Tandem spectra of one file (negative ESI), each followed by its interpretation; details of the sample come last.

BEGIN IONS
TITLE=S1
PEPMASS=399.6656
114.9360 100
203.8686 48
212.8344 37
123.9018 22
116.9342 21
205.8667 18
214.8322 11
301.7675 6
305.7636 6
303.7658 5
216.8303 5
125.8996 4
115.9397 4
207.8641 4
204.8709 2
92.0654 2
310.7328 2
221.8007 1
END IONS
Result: Reads as inorganic or metal-containing ion. Confidence 0.80. Eluted at 6.9 min. Energy setting: 77.

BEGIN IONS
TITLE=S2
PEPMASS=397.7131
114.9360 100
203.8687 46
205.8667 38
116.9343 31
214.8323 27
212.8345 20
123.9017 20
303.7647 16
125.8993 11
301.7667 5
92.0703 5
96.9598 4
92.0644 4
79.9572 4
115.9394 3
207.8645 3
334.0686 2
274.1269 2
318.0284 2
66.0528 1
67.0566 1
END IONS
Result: Reads as inorganic or metal-containing ion. Confidence 0.65. Eluted at 6.9 min. Energy setting: 77.

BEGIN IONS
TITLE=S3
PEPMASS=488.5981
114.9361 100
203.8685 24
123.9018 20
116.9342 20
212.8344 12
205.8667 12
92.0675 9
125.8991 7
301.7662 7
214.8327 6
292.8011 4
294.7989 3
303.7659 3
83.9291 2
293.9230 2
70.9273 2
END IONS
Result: Reads as inorganic or metal-containing ion. Confidence 0.80. The spectrum may be mixed. Eluted at 6.9 min. Energy setting: 77.

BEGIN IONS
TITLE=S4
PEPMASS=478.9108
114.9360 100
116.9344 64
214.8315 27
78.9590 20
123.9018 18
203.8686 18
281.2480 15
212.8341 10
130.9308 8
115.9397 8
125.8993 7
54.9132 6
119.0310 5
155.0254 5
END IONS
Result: Reads as inorganic or metal-containing ion. Confidence 0.80. The spectrum may be mixed. Eluted at 6.9 min. Energy setting: 77.

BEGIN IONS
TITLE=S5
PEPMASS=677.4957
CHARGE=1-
81.0344 100 C5H5O-
83.0500 63 C5H7O-
225.1604 51 C12H21N2O2-
451.3279 47 C24H43N4O4-
92.0676 34
677.4947 21 C36H65N6O6- precursor
224.1769 17 C12H22N3O-
114.9359 16
659.4807 12
450.3436 12 C24H44N5O3-
452.3318 10
341.2914 9 C18H37N4O2-
116.9345 9
207.1481 8
333.2289 7 C18H29N4O2-
672.8787 7
310.7222 6
67.0658 6
341.2515 6 C12H33N6O5-
200.2545 6
204.2510 6
95.0134 5 C5H3O2-
64.0696 5
END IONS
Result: Tentative composition C36H65N6O6-. Confidence 0.81. Eluted at 6.9 min. Energy setting: 77.

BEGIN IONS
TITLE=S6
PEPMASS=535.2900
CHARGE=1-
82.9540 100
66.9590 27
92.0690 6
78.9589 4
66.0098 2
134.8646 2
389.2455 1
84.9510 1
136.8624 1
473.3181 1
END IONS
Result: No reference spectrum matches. Tentative formulas, best first: C24H44ClN4O7- 0.15. Eluted at 6.9 min. Energy setting: 77.

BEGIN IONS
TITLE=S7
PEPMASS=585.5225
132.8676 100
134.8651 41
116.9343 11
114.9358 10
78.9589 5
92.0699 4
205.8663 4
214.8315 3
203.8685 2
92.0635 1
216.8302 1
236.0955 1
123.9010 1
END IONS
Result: Reads as inorganic or metal-containing ion. Confidence 0.80. The spectrum may be mixed. Eluted at 6.9 min. Energy setting: 77.

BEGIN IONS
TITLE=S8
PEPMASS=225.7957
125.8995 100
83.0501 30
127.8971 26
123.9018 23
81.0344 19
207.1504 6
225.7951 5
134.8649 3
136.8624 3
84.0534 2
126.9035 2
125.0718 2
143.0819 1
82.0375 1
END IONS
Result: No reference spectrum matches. No confident formula. Eluted at 7.0 min. Energy setting: 77.

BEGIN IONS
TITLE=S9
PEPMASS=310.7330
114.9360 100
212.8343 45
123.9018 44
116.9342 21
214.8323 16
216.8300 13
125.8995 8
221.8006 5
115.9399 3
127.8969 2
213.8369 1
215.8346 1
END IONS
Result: Reads as inorganic or metal-containing ion. Confidence 0.80. Eluted at 7.0 min. Energy setting: 77.

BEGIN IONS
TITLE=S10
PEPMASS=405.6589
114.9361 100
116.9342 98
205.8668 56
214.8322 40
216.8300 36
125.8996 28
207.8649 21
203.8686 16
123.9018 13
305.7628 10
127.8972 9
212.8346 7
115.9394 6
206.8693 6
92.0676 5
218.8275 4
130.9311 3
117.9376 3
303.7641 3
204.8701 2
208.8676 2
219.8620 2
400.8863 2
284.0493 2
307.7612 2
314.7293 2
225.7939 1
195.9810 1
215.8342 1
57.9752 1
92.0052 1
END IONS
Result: Reads as inorganic or metal-containing ion. Confidence 0.80. Eluted at 7.0 min. Energy setting: 77.

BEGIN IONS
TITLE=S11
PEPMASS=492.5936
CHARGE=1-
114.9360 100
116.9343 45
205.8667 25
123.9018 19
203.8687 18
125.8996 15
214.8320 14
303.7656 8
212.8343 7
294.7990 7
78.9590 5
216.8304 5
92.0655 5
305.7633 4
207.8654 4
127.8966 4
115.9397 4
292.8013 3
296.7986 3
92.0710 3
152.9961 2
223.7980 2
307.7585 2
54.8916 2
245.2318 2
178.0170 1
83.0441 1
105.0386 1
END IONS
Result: Reads as inorganic or metal-containing ion. Confidence 0.80. Eluted at 7.0 min. Energy setting: 77.

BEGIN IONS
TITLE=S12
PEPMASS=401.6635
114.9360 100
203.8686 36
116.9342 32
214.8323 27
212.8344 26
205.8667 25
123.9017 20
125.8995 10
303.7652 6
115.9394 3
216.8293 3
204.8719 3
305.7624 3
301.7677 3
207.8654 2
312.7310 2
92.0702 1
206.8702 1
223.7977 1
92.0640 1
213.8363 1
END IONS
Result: Reads as inorganic or metal-containing ion. Confidence 0.80. Eluted at 7.0 min. Energy setting: 77.

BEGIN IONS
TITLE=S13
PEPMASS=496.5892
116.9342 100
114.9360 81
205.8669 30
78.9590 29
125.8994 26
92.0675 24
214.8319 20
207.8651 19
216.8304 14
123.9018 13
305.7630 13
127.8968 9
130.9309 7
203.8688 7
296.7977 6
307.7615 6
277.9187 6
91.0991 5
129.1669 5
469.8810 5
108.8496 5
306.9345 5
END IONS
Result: Reads as inorganic or metal-containing ion. Confidence 0.80. Eluted at 7.0 min. Energy setting: 77.

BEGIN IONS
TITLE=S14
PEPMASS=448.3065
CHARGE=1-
74.0246 100 C2H4NO2-
448.3069 30 C26H42NO5- precursor
114.9361 7
386.3087 6
297.1788 5
247.9870 5
185.9769 5
200.9248 4
149.0819 4
END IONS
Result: [M-H]- of C26H43NO5; best candidate, uncertain: glycodeoxycholic acid, CC(CCC(=O)NCC(=O)O)C1CCC2C3CCC4CC(O)CCC4(C)C3CC(O)C12C. Likely class: Steroids and steroid derivatives. Confidence 0.59. Eluted at 7.0 min. Energy setting: 77.
Structure candidates for C26H43NO5 [M-H]-, most likely first: glycodeoxycholic acid, CC(CCC(=O)NCC(=O)O)C1CCC2C3CCC4CC(O)CCC4(C)C3CC(O)C12C: 59% | Glycohyodeoxycholic acid, CC(CCC(=O)NCC(=O)O)C1CCC2C3CC(O)C4CC(O)CCC4(C)C3CCC12C: 11% | CC(CCC(=O)NCC(=O)O)C1CCC2C3C(O)CC4C(O)CCCC4(C)C3CCC12C: 9% | something else: 21%

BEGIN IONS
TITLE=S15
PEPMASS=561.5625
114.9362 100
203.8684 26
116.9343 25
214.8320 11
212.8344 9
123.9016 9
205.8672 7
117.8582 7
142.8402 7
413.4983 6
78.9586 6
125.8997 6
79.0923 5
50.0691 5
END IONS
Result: Reads as inorganic or metal-containing ion. Confidence 0.80. Eluted at 7.0 min. Energy setting: 77.

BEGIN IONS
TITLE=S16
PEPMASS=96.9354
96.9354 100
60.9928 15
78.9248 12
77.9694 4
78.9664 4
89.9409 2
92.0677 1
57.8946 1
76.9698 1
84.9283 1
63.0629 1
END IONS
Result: Reads as inorganic or metal-containing ion. Confidence 0.80. The spectrum may be mixed. Eluted at 7.0 min. Energy setting: 77.

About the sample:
Instrument: Thermo Q Exactive Orbitrap
Preparation in this study: Cells quenched with liquid nitrogen, extracted with ice-cold methanol by freeze/thaw cycles, dried and resuspended. ZIC-pHILIC HILIC on Dionex 3000 with Q Exactive Orbitrap, positive/negative polarity switching, full scan.
Method: MS/MS negative mode
Run type: pooled QC
Sample metadata: chromatography: HILIC; SeQuant ZIC-pHILIC (150 x 4.2 mm, 5 um); material: Cultured cells
Dataset: Chemoresistant Cancer Cell Lines are Characterized by Migratory, Amino Acid Metabolism, Protein Catabolism and IFN1 Signalling Perturbations
